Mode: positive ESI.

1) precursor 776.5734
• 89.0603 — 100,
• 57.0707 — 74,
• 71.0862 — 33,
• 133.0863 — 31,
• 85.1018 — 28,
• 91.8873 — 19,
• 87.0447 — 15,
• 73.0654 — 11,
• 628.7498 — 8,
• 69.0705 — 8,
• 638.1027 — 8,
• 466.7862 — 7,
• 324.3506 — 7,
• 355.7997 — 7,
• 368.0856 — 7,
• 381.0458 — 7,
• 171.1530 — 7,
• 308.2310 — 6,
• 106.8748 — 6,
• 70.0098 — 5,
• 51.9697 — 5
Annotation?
Ion C38H82NO14+, likely [M+NH4]+ of C38H78O14; structure open. Likely class: Organooxygen compounds. Confidence 0.88. tR 335 s.
Structure candidates for C38H78O14 [M+NH4]+, most likely first: 47% CCCCCCCCCCCCOCCOCCOCCOCCOCCOCCOCCOCCOCCOCCOCCOCCOCCO | 53% other
Annotated peaks: 133.0863 C6H13O3+ | 89.0603 C4H9O2+ | 87.0447 C4H7O2+ | 85.1018 C6H13+ | 73.0654 C4H9O+ | 71.0862 C5H11+ | 69.0705 C5H9+ | 57.0707 C4H9+

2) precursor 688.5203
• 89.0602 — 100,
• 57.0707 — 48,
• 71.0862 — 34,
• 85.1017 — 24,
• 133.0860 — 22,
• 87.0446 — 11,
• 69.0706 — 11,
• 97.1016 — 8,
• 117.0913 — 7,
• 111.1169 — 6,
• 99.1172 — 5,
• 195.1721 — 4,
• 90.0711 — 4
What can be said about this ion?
[M+NH4]+ of C34H70O12; a weak lead is CCCCCCCCCCCCOCCOCCOCCOCCOCCOCCOCCOCCOCCOCCOCCO or something close to it. Confidence 0.57. tR 335 s.
Structure candidates for C34H70O12 [M+NH4]+, most likely first: 57% CCCCCCCCCCCCOCCOCCOCCOCCOCCOCCOCCOCCOCCOCCOCCO | 43% other
Annotated peaks: 133.0860 C6H13O3+ | 117.0913 C6H13O2+ | 111.1169 C8H15+ | 99.1172 C7H15+ | 97.1016 C7H13+ | 89.0602 C4H9O2+ | 87.0446 C4H7O2+ | 85.1017 C6H13+ | 71.0862 C5H11+ | 69.0706 C5H9+ | 57.0707 C4H9+

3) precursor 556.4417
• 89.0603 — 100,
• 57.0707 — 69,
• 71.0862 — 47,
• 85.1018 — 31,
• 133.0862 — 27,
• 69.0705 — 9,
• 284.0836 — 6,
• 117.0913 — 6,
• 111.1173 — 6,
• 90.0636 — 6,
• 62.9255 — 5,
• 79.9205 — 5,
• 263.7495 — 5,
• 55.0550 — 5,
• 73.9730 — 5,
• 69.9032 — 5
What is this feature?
[M+NH4]+ of C28H58O9; probably Octaethylene glycol monododecyl ether, CCCCCCCCCCCCOCCOCCOCCOCCOCCOCCOCCOCCO or a near isomer. Likely class: Organooxygen compounds. Confidence 0.73. tR 337 s.
Structure candidates for C28H58O9 [M+NH4]+, most likely first: 73% Octaethylene glycol monododecyl ether, CCCCCCCCCCCCOCCOCCOCCOCCOCCOCCOCCOCCO | 27% other
Annotated peaks: 133.0862 C6H13O3+ | 117.0913 C6H13O2+ | 111.1173 C8H15+ | 89.0603 C4H9O2+ | 85.1018 C6H13+ | 71.0862 C5H11+ | 69.0705 C5H9+ | 57.0707 C4H9+ | 55.0550 C4H7+

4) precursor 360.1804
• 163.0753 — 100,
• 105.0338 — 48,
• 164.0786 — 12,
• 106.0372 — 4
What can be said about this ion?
[M+NH4]+ of C20H22O5; best candidate, uncertain: Di(propylene glycol) dibenzoate, CC(COCC(C)OC(=O)c1ccccc1)OC(=O)c1ccccc1. Likely class: Benzene and substituted derivatives. Confidence 0.63. tR 337 s.
Structure candidates for C20H22O5 [M+NH4]+, most likely first: 63% Di(propylene glycol) dibenzoate, CC(COCC(C)OC(=O)c1ccccc1)OC(=O)c1ccccc1 | 14% 2-(2-benzoyloxypropoxy)propyl benzoate, CC(COC(=O)c1ccccc1)OCC(C)OC(=O)c1ccccc1 | 6% 2-(1-benzoyloxypropan-2-yloxy)propyl benzoate, CC(COC(=O)c1ccccc1)OC(C)COC(=O)c1ccccc1 | 4% 3-(3-benzoyloxypropoxy)propyl benzoate, O=C(OCCCOCCCOC(=O)c1ccccc1)c1ccccc1 | 13% other
Annotated peaks: 163.0753 C10H11O2+ (C10H15NO3 lost) | 105.0338 C7H5O+

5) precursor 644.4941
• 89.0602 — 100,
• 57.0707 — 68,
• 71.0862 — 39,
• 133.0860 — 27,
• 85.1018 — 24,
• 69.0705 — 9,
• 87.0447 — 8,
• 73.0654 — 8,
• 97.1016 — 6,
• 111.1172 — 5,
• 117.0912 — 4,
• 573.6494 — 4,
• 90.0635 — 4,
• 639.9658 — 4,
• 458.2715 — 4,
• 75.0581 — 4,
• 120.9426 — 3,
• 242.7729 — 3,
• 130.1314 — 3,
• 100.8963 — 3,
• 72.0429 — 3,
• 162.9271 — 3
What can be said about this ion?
[M+NH4]+ of C32H66O11; a weak lead is CCCCCCCCCCCCOCCOCCOCCOCCOCCOCCOCCOCCOCCOCCO or something close to it. Likely class: Organooxygen compounds. Confidence 0.52. tR 338 s.
Structure candidates for C32H66O11 [M+NH4]+, most likely first: 52% CCCCCCCCCCCCOCCOCCOCCOCCOCCOCCOCCOCCOCCOCCO | 48% other
Annotated peaks: 133.0860 C6H13O3+ | 117.0912 C6H13O2+ | 111.1172 C8H15+ | 97.1016 C7H13+ | 89.0602 C4H9O2+ | 87.0447 C4H7O2+ | 85.1018 C6H13+ | 73.0654 C4H9O+ | 71.0862 C5H11+ | 69.0705 C5H9+ | 57.0707 C4H9+

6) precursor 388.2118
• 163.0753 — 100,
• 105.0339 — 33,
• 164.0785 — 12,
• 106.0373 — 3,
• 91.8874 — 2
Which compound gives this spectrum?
Best ion formula, uncertain: C22H30NO5+. Confidence 0.90. tR 338 s.
Annotated peaks: 163.0753 C10H11O2+ | 105.0339 C7H5O+

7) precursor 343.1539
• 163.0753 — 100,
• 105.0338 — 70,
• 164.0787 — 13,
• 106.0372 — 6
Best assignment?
[M+H]+ of C20H22O5; best candidate, uncertain: Di(propylene glycol) dibenzoate, CC(COCC(C)OC(=O)c1ccccc1)OC(=O)c1ccccc1. Confidence 0.61. tR 339 s.
Structure candidates for C20H22O5 [M+H]+, most likely first: 61% Di(propylene glycol) dibenzoate, CC(COCC(C)OC(=O)c1ccccc1)OC(=O)c1ccccc1 | 11% 2-(2-benzoyloxypropoxy)propyl benzoate, CC(COC(=O)c1ccccc1)OCC(C)OC(=O)c1ccccc1 | 10% 3-(3-benzoyloxypropoxy)propyl benzoate, O=C(OCCCOCCCOC(=O)c1ccccc1)c1ccccc1 | 9% 2-(1-benzoyloxypropan-2-yloxy)propyl benzoate, CC(COC(=O)c1ccccc1)OC(C)COC(=O)c1ccccc1 | 9% other
Annotated peaks: 163.0753 C10H11O2+ (C10H12O3 lost) | 105.0338 C7H5O+

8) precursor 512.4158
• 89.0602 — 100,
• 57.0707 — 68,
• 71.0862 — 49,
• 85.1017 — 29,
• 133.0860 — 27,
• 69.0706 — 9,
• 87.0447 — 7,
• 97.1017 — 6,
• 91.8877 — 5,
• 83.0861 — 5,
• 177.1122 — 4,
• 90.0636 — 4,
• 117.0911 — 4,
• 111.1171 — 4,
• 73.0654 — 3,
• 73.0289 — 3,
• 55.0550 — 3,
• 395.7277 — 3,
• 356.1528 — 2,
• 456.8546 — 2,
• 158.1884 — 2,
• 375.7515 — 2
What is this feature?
[M+NH4]+ of C26H54O8; a weak lead is Dodecylheptaglycol, CCCCCCCCCCCCOCCOCCOCCOCCOCCOCCOCCO or something close to it. Confidence 0.53. tR 340 s.
Structure candidates for C26H54O8 [M+NH4]+, most likely first: 53% Dodecylheptaglycol, CCCCCCCCCCCCOCCOCCOCCOCCOCCOCCOCCO | 47% other
Annotated peaks: 177.1122 C8H17O4+ | 133.0860 C6H13O3+ | 97.1017 C7H13+ | 89.0602 C4H9O2+ | 87.0447 C4H7O2+ | 85.1017 C6H13+ | 83.0861 C6H11+ | 71.0862 C5H11+ | 69.0706 C5H9+ | 57.0707 C4H9+

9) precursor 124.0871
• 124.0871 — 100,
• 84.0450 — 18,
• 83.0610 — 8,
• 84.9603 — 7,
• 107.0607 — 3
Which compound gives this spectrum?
Best ion formula, uncertain: C6H10N3+. tR 342 s.

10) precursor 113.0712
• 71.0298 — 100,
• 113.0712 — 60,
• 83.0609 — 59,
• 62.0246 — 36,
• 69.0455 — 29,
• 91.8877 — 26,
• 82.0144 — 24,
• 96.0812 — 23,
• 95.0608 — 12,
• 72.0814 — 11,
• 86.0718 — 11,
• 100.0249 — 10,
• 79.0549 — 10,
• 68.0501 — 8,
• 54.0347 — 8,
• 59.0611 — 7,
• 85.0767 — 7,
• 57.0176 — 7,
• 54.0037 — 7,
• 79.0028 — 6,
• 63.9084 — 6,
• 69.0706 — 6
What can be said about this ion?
Best ion formula, uncertain: C5H9N2O+. The call may need more than this one scan. Much of the strong signal is not assigned to this ion. tR 344 s.

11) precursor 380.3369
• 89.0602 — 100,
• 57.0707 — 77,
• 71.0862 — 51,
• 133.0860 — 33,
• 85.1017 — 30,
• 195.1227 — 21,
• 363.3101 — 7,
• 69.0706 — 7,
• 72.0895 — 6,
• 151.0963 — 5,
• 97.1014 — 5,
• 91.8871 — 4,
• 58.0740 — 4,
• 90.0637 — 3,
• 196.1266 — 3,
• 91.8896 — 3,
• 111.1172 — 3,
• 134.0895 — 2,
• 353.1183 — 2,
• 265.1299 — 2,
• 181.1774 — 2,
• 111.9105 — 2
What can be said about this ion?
[M+NH4]+ of C20H42O5; probably 3,6,9,12-Tetraoxatetracosan-1-ol, CCCCCCCCCCCCOCCOCCOCCOCCO or a near isomer. Confidence 0.79. tR 345 s.
Structure candidates for C20H42O5 [M+NH4]+, most likely first: 79% 3,6,9,12-Tetraoxatetracosan-1-ol, CCCCCCCCCCCCOCCOCCOCCOCCO | 5% 2-[2-[2-[2-(5-methylundecoxy)ethoxy]ethoxy]ethoxy]ethanol, CCCCCCC(C)CCCCOCCOCCOCCOCCO | 16% other
Annotated peaks: 195.1227 C8H19O5+ (C12H27N lost) | 151.0963 C6H15O4+ | 97.1014 C7H13+ | 85.1017 C6H13+ | 71.0862 C5H11+ | 69.0706 C5H9+ | 57.0707 C4H9+

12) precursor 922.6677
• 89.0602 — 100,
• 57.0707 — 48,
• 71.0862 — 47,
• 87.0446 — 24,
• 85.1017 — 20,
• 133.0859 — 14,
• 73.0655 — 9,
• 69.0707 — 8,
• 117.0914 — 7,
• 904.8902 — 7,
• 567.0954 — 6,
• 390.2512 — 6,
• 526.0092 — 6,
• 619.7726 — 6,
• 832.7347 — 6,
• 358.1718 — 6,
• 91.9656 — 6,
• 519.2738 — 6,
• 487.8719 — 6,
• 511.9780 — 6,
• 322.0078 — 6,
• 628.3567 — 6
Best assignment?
[M+NH4]+ of C45H92O17; a weak lead is CCCCCCCCCCCCCOCCOCCOCCOCCOCCOCCOCCOCCOCCOCCOCCOCCOCCOCCOCCOCCO or something close to it. Confidence 0.51. tR 347 s.
Structure candidates for C45H92O17 [M+NH4]+, most likely first: 33% CCCCCCCCCCCCCOCCOCCOCCOCCOCCOCCOCCOCCOCCOCCOCCOCCOCCOCCOCCOCCO | 9% CC(C)CCCCCCCCCCOCCOCCOCCOCCOCCOCCOCCOCCOCCOCCOCCOCCOCCOCCOCCOCCO | 58% other
Annotated peaks: 358.1718 C13H28NO10+ | 133.0859 C6H13O3+ | 117.0914 C6H13O2+ | 89.0602 C4H9O2+ | 87.0446 C4H7O2+ | 85.1017 C6H13+ | 73.0655 C4H9O+ | 71.0862 C5H11+ | 69.0707 C5H9+ | 57.0707 C4H9+

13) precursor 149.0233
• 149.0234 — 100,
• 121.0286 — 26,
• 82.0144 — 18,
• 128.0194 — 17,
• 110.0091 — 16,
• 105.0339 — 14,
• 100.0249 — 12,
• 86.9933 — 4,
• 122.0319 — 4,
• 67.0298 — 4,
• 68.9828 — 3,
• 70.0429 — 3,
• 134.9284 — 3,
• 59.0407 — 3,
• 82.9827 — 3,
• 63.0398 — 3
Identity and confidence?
Ion formula C8H5O3+; adduct and structure open. A better scan would help confirm this. tR 347 s.

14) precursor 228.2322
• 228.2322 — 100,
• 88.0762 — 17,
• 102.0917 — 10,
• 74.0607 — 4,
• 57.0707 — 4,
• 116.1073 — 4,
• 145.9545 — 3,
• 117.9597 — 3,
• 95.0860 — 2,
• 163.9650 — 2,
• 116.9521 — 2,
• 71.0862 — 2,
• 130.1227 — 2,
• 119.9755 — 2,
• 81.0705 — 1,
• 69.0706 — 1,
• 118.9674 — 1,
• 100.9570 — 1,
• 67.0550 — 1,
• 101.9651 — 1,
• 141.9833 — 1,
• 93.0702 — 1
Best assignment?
[M+H]+ of C14H29NO; probably Tetradecanamide, CCCCCCCCCCCCCC(N)=O or a near isomer. Confidence 0.89. tR 349 s.
Structure candidates for C14H29NO [M+H]+, most likely first: 89% Tetradecanamide, CCCCCCCCCCCCCC(N)=O | 11% other
Annotated peaks: 228.2322 precursor | 130.1227 C7H16NO+ (C7H14 lost) | 116.1073 C6H14NO+ (C8H16 lost) | 102.0917 C5H12NO+ (C9H18 lost) | 95.0860 C7H11+ (C7H19NO lost) | 93.0702 C7H9+ (C7H21NO lost) | 88.0762 C4H10NO+ (C10H20 lost) | 81.0705 C6H9+ (C8H21NO lost) | 74.0607 C3H8NO+ (C11H22 lost) | 71.0862 C5H11+ (C9H19NO lost) | 69.0706 C5H9+ (C9H21NO lost) | 67.0550 C5H7+ (C9H23NO lost) | 57.0707 C4H9+ (C10H21NO lost)

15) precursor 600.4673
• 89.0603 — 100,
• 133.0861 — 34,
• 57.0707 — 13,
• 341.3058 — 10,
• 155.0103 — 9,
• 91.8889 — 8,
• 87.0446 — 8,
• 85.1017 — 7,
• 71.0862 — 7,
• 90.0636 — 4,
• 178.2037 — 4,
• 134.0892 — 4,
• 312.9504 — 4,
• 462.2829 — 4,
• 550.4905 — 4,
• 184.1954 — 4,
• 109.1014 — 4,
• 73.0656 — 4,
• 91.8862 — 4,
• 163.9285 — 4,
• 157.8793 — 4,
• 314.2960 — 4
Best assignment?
[M+NH4]+ of C30H62O10; probably Polidocanol, CCCCCCCCCCCCOCCOCCOCCOCCOCCOCCOCCOCCOCCO or a near isomer. Confidence 0.71. tR 351 s.
Structure candidates for C30H62O10 [M+NH4]+, most likely first: 71% Polidocanol, CCCCCCCCCCCCOCCOCCOCCOCCOCCOCCOCCOCCOCCO | 3% CCCCCCCCCCCCC(O)COCCOCCOCCOCCOCCOCCOCCOCCO | 26% other
Annotated peaks: 133.0861 C6H13O3+ | 89.0603 C4H9O2+ | 87.0446 C4H7O2+ | 85.1017 C6H13+ | 71.0862 C5H11+ | 57.0707 C4H9+

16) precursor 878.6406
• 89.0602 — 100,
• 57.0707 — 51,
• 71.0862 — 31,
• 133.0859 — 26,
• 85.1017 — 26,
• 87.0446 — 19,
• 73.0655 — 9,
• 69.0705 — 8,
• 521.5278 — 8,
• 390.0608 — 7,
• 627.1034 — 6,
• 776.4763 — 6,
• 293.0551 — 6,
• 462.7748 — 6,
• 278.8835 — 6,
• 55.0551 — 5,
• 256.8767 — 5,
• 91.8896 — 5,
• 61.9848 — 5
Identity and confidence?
[M+NH4]+ of C43H88O16; a weak lead is CCCCCCCCCCCCCOCCOCCOCCOCCOCCOCCOCCOCCOCCOCCOCCOCCOCCOCCOCCO or something close to it. Confidence 0.51. tR 354 s.
Structure candidates for C43H88O16 [M+NH4]+, most likely first: 28% CCCCCCCCCCCCCOCCOCCOCCOCCOCCOCCOCCOCCOCCOCCOCCOCCOCCOCCOCCO | 7% CC(C)CCCCCCCCCCOCCOCCOCCOCCOCCOCCOCCOCCOCCOCCOCCOCCOCCOCCOCCO | 65% other
Annotated peaks: 133.0859 C6H13O3+ | 89.0602 C4H9O2+ | 87.0446 C4H7O2+ | 85.1017 C6H13+ | 73.0655 C4H9O+ | 71.0862 C5H11+ | 69.0705 C5H9+ | 57.0707 C4H9+ | 55.0551 C4H7+

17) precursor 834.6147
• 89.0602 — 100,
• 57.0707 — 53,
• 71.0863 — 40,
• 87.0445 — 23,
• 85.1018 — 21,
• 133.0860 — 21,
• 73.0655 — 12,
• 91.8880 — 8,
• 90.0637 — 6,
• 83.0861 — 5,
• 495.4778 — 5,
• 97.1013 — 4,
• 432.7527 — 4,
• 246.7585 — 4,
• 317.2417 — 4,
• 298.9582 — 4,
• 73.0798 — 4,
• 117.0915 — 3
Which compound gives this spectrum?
Ion C41H88NO15+, likely [M+NH4]+ of C41H84O15; structure open. Likely class: Organooxygen compounds. Confidence 0.81. tR 355 s.
Structure candidates for C41H84O15 [M+NH4]+, most likely first: 28% CCCCCCCCCCCCCOCCOCCOCCOCCOCCOCCOCCOCCOCCOCCOCCOCCOCCOCCO | 6% CC(C)CCCCCCCCCCOCCOCCOCCOCCOCCOCCOCCOCCOCCOCCOCCOCCOCCOCCO | 66% other
Annotated peaks: 133.0860 C6H13O3+ | 97.1013 C7H13+ | 89.0602 C4H9O2+ | 87.0445 C4H7O2+ | 85.1018 C6H13+ | 83.0861 C6H11+ | 73.0655 C4H9O+ | 71.0863 C5H11+ | 57.0707 C4H9+

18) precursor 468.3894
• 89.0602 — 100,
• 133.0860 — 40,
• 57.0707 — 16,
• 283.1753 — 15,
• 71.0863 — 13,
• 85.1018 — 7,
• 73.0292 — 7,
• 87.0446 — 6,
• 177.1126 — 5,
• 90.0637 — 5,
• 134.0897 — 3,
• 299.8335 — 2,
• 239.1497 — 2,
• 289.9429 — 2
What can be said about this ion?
[M+NH4]+ of C24H50O7; a weak lead is Hexaethylene glycol monododecyl ether, CCCCCCCCCCCCOCCOCCOCCOCCOCCOCCO or something close to it. Likely class: Organooxygen compounds. Confidence 0.54. tR 357 s.
Structure candidates for C24H50O7 [M+NH4]+, most likely first: 54% Hexaethylene glycol monododecyl ether, CCCCCCCCCCCCOCCOCCOCCOCCOCCOCCO | 46% other
Annotated peaks: 283.1753 C12H27O7+ (C12H27N lost) | 87.0446 C4H7O2+ | 85.1018 C6H13+ | 73.0292 C3H5O2+ | 71.0863 C5H11+ | 57.0707 C4H9+

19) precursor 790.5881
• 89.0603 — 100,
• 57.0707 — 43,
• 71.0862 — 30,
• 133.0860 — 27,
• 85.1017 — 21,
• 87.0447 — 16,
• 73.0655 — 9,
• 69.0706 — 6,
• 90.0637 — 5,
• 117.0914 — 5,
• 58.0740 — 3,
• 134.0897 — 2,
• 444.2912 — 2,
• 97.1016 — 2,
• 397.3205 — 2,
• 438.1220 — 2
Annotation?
Ion C39H84NO14+, likely [M+NH4]+ of C39H80O14; structure open. Confidence 0.88. tR 357 s.
Structure candidates for C39H80O14 [M+NH4]+, most likely first: 26% CCCCCCCCCCCCCOCCOCCOCCOCCOCCOCCOCCOCCOCCOCCOCCOCCOCCO | 5% CC(C)CCCCCCCCCCOCCOCCOCCOCCOCCOCCOCCOCCOCCOCCOCCOCCOCCO | 69% other
Annotated peaks: 133.0860 C6H13O3+ | 117.0914 C6H13O2+ | 89.0603 C4H9O2+ | 87.0447 C4H7O2+ | 85.1017 C6H13+ | 73.0655 C4H9O+ | 71.0862 C5H11+ | 69.0706 C5H9+ | 57.0707 C4H9+

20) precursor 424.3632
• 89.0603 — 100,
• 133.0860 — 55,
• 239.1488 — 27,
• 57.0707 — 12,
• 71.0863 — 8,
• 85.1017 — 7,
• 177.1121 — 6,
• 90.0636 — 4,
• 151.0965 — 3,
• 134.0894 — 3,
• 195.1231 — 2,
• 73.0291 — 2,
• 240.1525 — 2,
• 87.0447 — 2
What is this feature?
[M+NH4]+ of C22H46O6; probably Laureth-5, CCCCCCCCCCCCOCCOCCOCCOCCOCCO or a near isomer. Likely class: Organooxygen compounds. Confidence 0.77. tR 357 s.
Structure candidates for C22H46O6 [M+NH4]+, most likely first: 49% Laureth-5, CCCCCCCCCCCCOCCOCCOCCOCCOCCO | 17% CCCCCCCCCCC(C)OCCOCCOCCOCCOCCO | 9% CCCCCCCCCC(CC)OCCOCCOCCOCCOCCO | 4% CCCCCCCC(CCCC)OCCOCCOCCOCCOCCO | 21% other
Annotated peaks: 239.1488 C10H23O6+ (C12H27N lost) | 85.1017 C6H13+ | 71.0863 C5H11+ | 57.0707 C4H9+

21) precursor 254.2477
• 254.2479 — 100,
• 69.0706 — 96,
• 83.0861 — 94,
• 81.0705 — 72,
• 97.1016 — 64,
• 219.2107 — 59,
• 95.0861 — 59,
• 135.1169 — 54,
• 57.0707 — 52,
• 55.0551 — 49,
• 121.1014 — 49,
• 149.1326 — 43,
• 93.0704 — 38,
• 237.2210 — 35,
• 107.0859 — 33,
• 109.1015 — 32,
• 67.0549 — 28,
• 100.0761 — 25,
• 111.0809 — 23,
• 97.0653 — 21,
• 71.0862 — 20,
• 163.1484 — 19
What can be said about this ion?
Ion C16H32NO+, likely [M+H]+ of C16H31NO; structure open. Confidence 0.75. tR 359 s.
Annotated peaks: 254.2479 precursor | 237.2210 C16H29O+ (NH3 lost) | 219.2107 C16H27+ (H2O + NH3 lost) | 135.1169 C10H15+ (C6H17NO lost) | 121.1014 C9H13+ (C7H19NO lost) | 111.0809 C7H11O+ (C9H21N lost) | 109.1015 C8H13+ (C8H19NO lost) | 107.0859 C8H11+ (C8H21NO lost) | 100.0761 C5H10NO+ (C11H22 lost) | 97.1016 C7H13+ (C9H19NO lost) | 97.0653 C6H9O+ (C10H23N lost) | 95.0861 C7H11+ (C9H21NO lost) | 93.0704 C7H9+ (C9H23NO lost) | 83.0861 C6H11+ (C10H21NO lost) | 81.0705 C6H9+ (C10H23NO lost) | 71.0862 C5H11+ (C11H21NO lost) | 69.0706 C5H9+ (C11H23NO lost) | 67.0549 C5H7+ (C11H25NO lost) | 57.0707 C4H9+ (C12H23NO lost) | 55.0551 C4H7+ (C12H25NO lost)

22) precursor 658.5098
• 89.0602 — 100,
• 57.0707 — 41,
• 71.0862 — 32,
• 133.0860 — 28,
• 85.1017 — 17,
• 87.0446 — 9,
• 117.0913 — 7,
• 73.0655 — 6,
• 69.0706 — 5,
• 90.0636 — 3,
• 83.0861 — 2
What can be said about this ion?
[M+NH4]+ of C33H68O11; a weak lead is C13-Alcohol-10-ethoxylate, CCCCCCCCCCCCCOCCOCCOCCOCCOCCOCCOCCOCCOCCOCCO or something close to it. Confidence 0.52. tR 360 s.
Structure candidates for C33H68O11 [M+NH4]+, most likely first: 38% C13-Alcohol-10-ethoxylate, CCCCCCCCCCCCCOCCOCCOCCOCCOCCOCCOCCOCCOCCOCCO | 4% CC(C)CCCCCCCCCCOCCOCCOCCOCCOCCOCCOCCOCCOCCOCCO | 58% other
Annotated peaks: 133.0860 C6H13O3+ | 117.0913 C6H13O2+ | 89.0602 C4H9O2+ | 87.0446 C4H7O2+ | 85.1017 C6H13+ | 73.0655 C4H9O+ | 71.0862 C5H11+ | 69.0706 C5H9+ | 57.0707 C4H9+

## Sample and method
Sample origin: Homo sapiens
Acquired on: Q Exactive
Study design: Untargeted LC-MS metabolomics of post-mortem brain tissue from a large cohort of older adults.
Material: brain tissue
Project: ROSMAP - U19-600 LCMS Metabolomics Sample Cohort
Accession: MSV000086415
